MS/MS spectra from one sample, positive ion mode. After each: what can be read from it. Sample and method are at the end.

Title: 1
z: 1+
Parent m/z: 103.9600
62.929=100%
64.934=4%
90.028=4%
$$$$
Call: Likely inorganic or metal-containing ion. A better scan would help confirm this. (p = 0.78). Observed at 11.2 min.

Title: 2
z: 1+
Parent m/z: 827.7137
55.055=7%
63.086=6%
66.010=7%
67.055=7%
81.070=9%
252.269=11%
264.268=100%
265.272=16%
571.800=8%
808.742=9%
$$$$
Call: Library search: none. No formula scored well. Small ions: 81.070 C6H9+, 55.055 C4H7+. Observed at 11.2 min.

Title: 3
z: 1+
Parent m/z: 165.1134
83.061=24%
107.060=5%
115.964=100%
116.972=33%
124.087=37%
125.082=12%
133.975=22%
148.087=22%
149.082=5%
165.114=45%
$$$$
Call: Ion formula probably C8H13N4+. Some main peaks are unassigned, so the spectrum may be mixed. Observed at 11.2 min.

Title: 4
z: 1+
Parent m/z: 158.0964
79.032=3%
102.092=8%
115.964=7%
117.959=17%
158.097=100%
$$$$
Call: Likely inorganic or metal-containing ion. A better scan would help confirm this. (p = 0.78). Observed at 11.3 min.

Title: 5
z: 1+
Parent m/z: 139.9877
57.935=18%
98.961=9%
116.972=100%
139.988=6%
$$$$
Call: Likely inorganic or metal-containing ion. A better scan would help confirm this. (p = 0.78). Observed at 11.3 min.

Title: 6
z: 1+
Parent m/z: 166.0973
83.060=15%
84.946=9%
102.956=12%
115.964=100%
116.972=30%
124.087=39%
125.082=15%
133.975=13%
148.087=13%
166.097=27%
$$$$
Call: Ion formula C8H12N3O+; adduct and structure open. A better scan would help confirm this. Some main peaks are unassigned, so the spectrum may be mixed. Observed at 11.3 min.

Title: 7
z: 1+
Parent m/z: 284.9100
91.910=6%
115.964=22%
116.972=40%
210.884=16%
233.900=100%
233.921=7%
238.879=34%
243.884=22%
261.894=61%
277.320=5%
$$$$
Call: Likely inorganic or metal-containing ion. (p = 0.80). Observed at 11.3 min.

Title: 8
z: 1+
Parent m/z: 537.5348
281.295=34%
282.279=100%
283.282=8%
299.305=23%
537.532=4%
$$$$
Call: Tentatively N-[2-(hexadecanoylamino)ethyl]hexadecanamide, CCCCCCCCCCCCCCCC(=O)NCCNC(=O)CCCCCCCCCCCCCCC or a related isomer (C34H68N2O2, [M+H]+). Likely class: Fatty Acyls. (p = 0.68). Observed at 11.4 min.
Possible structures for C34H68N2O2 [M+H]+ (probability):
- N-[2-(hexadecanoylamino)ethyl]hexadecanamide, CCCCCCCCCCCCCCCC(=O)NCCNC(=O)CCCCCCCCCCCCCCC: 0.68
- not listed: 0.32
Peak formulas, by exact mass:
- 537.532 C34H69N2O2+ (precursor)
- 299.305 C18H39N2O+
- 282.279 C18H36NO+
- 281.295 C18H37N2+

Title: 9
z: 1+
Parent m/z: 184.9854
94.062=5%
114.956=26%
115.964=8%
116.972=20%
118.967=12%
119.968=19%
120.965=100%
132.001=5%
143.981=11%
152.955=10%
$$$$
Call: Likely inorganic or metal-containing ion. (p = 0.80). Observed at 11.5 min.

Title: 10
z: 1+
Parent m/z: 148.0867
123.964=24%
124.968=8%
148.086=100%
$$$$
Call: Ion formula C8H10N3+; adduct and structure open. A better scan would help confirm this. Observed at 11.5 min.

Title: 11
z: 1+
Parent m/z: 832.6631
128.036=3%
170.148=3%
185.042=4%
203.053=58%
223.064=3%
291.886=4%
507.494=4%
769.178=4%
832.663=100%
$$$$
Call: Probably HexCer 42:2;O2, C48H91NO8, as [M+Na]+. (p = 0.72). Observed at 11.6 min.
Peak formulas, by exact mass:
- 832.663 C48H91NNaO8+ (precursor)
- 203.053 C6H12NaO6+
- 185.042 C6H10NaO5+

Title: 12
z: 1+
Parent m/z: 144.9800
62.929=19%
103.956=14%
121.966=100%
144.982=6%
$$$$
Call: Likely inorganic or metal-containing ion. A better scan would help confirm this. (p = 0.78). Observed at 11.7 min.

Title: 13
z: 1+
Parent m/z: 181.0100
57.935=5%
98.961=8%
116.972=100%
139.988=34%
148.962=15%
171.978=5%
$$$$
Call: Likely inorganic or metal-containing ion. (p = 0.80). Observed at 11.7 min.

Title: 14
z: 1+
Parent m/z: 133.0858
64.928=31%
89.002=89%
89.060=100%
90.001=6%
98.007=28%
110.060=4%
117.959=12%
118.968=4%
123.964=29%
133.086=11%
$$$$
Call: Tentatively Paraldehyde, CC1OC(C)OC(C)O1 or a related isomer (C6H12O3, [M+H]+). Some main peaks are unassigned, so the spectrum may be mixed. Observed at 11.7 min.

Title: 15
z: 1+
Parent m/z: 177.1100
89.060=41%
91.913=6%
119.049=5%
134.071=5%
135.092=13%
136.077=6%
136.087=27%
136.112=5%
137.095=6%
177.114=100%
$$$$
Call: The ion at 89.060 would be the monomer if this is a proton-bound dimer. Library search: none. No formula scored well. Observed at 11.7 min.

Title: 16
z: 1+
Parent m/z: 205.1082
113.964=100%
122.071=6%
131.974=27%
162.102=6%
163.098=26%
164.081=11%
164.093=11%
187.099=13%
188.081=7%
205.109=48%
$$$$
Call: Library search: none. No formula scored well. Neutral losses: H2O to 187.099, C2H2O to 163.098. Small ions: 164.093 C7H10N5+, 164.081 C8H10N3O+, 163.098 C8H11N4+, 122.071 C6H8N3+. Observed at 11.7 min.

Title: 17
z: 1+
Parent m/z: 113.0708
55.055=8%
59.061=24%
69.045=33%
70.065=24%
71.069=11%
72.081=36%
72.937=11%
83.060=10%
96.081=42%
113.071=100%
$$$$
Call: Ion C5H9N2O+, likely [M+H]+ of C5H8N2O; structure open. Observed at 11.8 min.

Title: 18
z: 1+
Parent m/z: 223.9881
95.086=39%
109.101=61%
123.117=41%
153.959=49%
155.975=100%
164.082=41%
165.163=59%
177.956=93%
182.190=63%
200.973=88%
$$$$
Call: Likely inorganic or metal-containing ion. (p = 0.80). Observed at 11.8 min.

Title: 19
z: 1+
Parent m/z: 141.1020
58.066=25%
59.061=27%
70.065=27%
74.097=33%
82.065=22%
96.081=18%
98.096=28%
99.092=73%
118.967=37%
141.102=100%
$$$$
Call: Ion C7H13N2O+, likely [M+H]+ of C7H12N2O; structure open. (p = 0.88). Observed at 11.8 min.
Peak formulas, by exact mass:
- 141.102 C7H13N2O+ (precursor)
- 99.092 C5H11N2+
- 98.096 C6H12N+
- 96.081 C6H10N+
- 82.065 C5H8N+
- 74.097 C4H12N+
- 70.065 C4H8N+
- 59.061 C2H7N2+
- 58.066 C3H8N+

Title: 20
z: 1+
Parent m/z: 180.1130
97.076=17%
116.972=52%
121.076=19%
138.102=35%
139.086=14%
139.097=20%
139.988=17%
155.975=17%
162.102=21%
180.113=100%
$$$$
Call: Ion formula probably C9H14N3O+. (p = 0.64). Observed at 11.8 min.
Peak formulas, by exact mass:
- 180.113 C9H14N3O+ (precursor)
- 162.102 C9H12N3+
- 139.086 C7H11N2O+
- 138.102 C7H12N3+
- 121.076 C7H9N2+
- 97.076 C5H9N2+

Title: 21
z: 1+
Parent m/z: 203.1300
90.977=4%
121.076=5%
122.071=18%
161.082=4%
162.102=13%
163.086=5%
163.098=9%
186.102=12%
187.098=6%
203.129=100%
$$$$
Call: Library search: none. No formula scored well. Neutral losses: C3H6 to 161.082. Small ions: 163.098 C8H11N4+, 162.102 C9H12N3+, 161.082 C8H9N4+, 122.071 C6H8N3+, 121.076 C7H9N2+. Observed at 11.8 min.

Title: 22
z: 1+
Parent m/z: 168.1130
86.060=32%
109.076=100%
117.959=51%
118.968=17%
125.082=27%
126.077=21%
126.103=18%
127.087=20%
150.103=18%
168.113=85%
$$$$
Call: Ion C8H14N3O+, likely [M+H]+ of C8H13N3O; structure open. (p = 0.85). Observed at 11.8 min.
Peak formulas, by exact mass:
- 168.113 C8H14N3O+ (precursor)
- 150.103 C8H12N3+
- 127.087 C6H11N2O+
- 126.103 C6H12N3+
- 109.076 C6H9N2+
- 86.060 C4H8NO+

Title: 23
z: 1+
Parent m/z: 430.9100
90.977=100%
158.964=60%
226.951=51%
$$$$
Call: Likely inorganic or metal-containing ion. (p = 0.80). Observed at 11.8 min.

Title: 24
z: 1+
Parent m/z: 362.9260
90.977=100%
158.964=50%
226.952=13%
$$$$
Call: Probably not a sample metabolite as such: salt cluster ion, C5H5O10Na6+. (p = 0.94). Observed at 11.8 min.

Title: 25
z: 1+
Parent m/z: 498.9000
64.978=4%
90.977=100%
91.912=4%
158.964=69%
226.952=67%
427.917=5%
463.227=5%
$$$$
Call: Probably not a sample metabolite as such: salt cluster ion, C7H3O10F6Na6+. (p = 0.96). Observed at 11.8 min.

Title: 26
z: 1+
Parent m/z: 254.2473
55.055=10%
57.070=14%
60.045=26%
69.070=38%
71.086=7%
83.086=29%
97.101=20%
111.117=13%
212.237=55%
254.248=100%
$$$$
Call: Ion C16H32NO+, likely [M+H]+ of C16H31NO; structure open. (p = 0.81). Observed at 11.8 min.
Peak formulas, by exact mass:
- 254.248 C16H32NO+ (precursor)
- 212.237 C14H30N+
- 111.117 C8H15+
- 97.101 C7H13+
- 83.086 C6H11+
- 71.086 C5H11+
- 69.070 C5H9+
- 60.045 C2H6NO+
- 57.070 C4H9+
- 55.055 C4H7+

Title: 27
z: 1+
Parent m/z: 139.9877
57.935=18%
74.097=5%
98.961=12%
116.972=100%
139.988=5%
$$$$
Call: Likely inorganic or metal-containing ion. A better scan would help confirm this. (p = 0.78). Observed at 11.8 min.

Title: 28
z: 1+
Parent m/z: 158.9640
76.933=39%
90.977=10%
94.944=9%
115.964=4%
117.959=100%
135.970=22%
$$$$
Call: Likely inorganic or metal-containing ion. (p = 0.80). Observed at 11.8 min.

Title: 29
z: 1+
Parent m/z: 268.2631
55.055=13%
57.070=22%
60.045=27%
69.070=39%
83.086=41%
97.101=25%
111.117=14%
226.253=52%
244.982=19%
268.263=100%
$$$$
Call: Ion C17H34NO+, likely [M+H]+ of C17H33NO; structure open. (p = 0.79). Observed at 11.8 min.
Possible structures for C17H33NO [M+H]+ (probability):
- N-[(E)-pentadec-2-enyl]acetamide, CCCCCCCCCCCCC=CCNC(C)=O: 0.26
- not listed: 0.74
Peak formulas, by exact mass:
- 268.263 C17H34NO+ (precursor)
- 226.253 C15H32N+
- 111.117 C8H15+
- 97.101 C7H13+
- 83.086 C6H11+
- 69.070 C5H9+
- 60.045 C2H6NO+
- 57.070 C4H9+
- 55.055 C4H7+

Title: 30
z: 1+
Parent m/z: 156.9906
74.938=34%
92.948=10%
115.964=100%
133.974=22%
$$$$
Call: Likely inorganic or metal-containing ion. (p = 0.80). Observed at 11.8 min.

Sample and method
Source: Mus musculus
Mass spectrometer: Q Exactive
Study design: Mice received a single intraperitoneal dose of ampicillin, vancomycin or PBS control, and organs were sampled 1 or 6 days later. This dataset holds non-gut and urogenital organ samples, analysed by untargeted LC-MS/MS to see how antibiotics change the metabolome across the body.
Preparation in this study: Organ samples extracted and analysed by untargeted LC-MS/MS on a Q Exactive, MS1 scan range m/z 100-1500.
Sample: sex: female; material: brain
Data set: ABX 3D Mouse Plates 22-28
Keywords: 3DMouse
